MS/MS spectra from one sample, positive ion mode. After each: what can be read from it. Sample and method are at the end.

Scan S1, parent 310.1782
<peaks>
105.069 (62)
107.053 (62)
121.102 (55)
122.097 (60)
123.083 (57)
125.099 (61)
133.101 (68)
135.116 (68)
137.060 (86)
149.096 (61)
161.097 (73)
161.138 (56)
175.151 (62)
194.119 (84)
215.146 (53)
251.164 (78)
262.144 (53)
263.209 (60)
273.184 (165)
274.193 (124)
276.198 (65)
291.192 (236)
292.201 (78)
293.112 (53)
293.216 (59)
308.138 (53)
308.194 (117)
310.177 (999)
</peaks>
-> Best ion formula, uncertain: C15H24N3O4+. This spectrum alone may not be enough to confirm it. Elutes at 3.4 min.

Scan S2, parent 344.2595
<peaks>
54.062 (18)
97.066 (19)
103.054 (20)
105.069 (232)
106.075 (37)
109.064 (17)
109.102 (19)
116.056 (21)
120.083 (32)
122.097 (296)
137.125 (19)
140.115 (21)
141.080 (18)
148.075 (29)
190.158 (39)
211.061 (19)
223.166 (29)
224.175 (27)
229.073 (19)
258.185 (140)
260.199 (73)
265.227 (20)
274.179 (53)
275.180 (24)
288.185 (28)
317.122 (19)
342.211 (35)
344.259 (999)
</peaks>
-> Best ion formula, uncertain: C22H34NO2+. Estimated probability 0.75. Elutes at 5.0 min.
Peaks:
344.259: C22H34NO2+ (precursor)
274.179: C17H24NO2+
260.199: C17H26NO+
258.185: C17H24NO+
223.166: C14H23O2+
190.158: C13H20N+
148.075: C9H10NO+
122.097: C8H12N+
109.102: C8H13+
109.064: C7H9O+
105.069: C8H9+
103.054: C8H7+
97.066: C6H9O+

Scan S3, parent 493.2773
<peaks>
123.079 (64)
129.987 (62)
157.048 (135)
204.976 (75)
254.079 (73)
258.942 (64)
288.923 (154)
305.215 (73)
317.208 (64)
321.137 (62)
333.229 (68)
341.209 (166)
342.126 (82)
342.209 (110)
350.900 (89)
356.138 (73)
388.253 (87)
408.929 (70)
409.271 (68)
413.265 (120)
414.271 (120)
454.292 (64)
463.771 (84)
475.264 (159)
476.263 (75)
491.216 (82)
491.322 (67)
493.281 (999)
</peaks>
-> Best ion formula, uncertain: C25H42NaO8+. This scan alone may not settle the call. Elutes at 7.0 min.

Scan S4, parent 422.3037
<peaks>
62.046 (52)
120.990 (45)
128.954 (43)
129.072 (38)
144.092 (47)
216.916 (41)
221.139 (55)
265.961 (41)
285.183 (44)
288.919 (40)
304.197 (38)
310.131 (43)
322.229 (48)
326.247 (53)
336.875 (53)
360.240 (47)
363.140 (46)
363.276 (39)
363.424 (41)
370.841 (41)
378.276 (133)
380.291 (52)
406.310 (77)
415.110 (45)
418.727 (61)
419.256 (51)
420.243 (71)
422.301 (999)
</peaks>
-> The ion is C26H41NNaO2+. Another ion of the same compound would help confirm this. Elutes at 7.4 min.

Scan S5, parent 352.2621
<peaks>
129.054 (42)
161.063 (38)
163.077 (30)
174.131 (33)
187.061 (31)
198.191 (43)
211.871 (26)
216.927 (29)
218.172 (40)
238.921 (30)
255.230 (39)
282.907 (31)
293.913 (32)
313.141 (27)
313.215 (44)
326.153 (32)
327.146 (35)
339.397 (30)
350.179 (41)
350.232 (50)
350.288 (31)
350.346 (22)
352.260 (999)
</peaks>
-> Best ion formula, uncertain: C22H35NNaO+. Another ion of the same compound would help confirm this. Elutes at 7.7 min.

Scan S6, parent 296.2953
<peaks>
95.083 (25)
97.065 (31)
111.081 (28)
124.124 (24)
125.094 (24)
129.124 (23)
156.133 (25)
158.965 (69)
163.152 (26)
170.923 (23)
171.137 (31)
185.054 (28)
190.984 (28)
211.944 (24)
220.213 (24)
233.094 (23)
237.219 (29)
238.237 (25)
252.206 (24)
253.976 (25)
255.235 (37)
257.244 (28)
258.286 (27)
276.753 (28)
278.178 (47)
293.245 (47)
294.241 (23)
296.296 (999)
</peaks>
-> Best ion formula, uncertain: C19H38NO+. This scan alone may not settle the call. Elutes at 7.8 min.

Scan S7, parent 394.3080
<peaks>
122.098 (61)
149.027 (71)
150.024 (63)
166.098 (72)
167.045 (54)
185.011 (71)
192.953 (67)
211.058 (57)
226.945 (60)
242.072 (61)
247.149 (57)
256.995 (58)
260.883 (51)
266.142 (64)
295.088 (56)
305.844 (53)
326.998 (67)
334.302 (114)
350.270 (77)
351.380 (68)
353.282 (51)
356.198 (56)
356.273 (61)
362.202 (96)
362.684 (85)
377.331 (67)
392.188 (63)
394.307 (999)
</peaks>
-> Best ion formula, uncertain: C25H41NNaO+. Another ion of the same compound would help confirm this. Elutes at 9.2 min.

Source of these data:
Source: Cyanobacteria
Instrument: maXis
Study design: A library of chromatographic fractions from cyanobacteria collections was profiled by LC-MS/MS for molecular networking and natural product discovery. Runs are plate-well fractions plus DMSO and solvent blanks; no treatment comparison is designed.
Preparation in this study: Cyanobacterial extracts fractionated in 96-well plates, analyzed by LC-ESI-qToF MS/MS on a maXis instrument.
Method: LC-ESI-qToF MS/MS, maXis
Study: Cyanobacteria
Accession: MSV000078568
